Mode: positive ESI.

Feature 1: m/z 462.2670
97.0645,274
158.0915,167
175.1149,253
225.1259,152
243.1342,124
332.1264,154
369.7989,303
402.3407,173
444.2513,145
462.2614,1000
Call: Small ions: 97.0645 C6H9O+. No confident formula. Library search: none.

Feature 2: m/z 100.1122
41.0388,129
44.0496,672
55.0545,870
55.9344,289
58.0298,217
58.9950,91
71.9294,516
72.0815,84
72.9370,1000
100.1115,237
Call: C6H14N+; most likely C6H13N as [M+H]+. No structure assigned.

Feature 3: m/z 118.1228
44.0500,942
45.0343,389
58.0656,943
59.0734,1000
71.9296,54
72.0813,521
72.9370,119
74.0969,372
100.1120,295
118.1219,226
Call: Likely N,N-Diethylethanolamine, CCN(CC)CCO (C6H15NO, [M+H]+). Likely class: Organonitrogen compounds. Estimated probability 0.80.
Assigned peaks: 44.0500 C2H6N+ loss of C4H10O | 45.0343 C2H5O+ loss of C4H11N | 58.0656 C3H8N+ loss of C3H8O | 72.0813 C4H10N+ loss of C2H6O | 74.0969 C4H12N+ loss of C2H4O | 100.1120 C6H14N+ loss of H2O | 118.1219 C6H16NO+ (precursor)
Ranked candidates for C6H15NO [M+H]+: N,N-Diethylethanolamine, CCN(CC)CCO 0.80 | not listed 0.20

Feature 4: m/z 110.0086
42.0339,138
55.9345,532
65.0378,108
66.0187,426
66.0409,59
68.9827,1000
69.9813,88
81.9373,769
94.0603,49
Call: Reads as inorganic or metal-containing ion. Estimated probability 0.80.

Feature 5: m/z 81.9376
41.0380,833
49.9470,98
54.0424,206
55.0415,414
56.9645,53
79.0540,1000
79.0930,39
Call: No confident formula. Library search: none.

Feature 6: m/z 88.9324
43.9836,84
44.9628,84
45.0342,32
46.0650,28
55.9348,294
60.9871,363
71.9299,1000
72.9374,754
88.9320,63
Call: Reads as inorganic or metal-containing ion. Estimated probability 0.80.

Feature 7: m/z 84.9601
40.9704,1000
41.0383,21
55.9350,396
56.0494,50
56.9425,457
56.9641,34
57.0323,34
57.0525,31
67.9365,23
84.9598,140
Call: Reads as inorganic or metal-containing ion. Estimated probability 0.80.

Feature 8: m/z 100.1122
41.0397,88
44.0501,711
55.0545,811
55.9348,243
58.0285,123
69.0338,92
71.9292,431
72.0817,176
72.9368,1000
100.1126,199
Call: C6H14N+; most likely C6H13N as [M+H]+. No structure assigned.

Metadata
Species: Homo sapiens
Acquired on: 6545 Q-TOF LC/MS
Sample: dose: 20 uL injection
Title: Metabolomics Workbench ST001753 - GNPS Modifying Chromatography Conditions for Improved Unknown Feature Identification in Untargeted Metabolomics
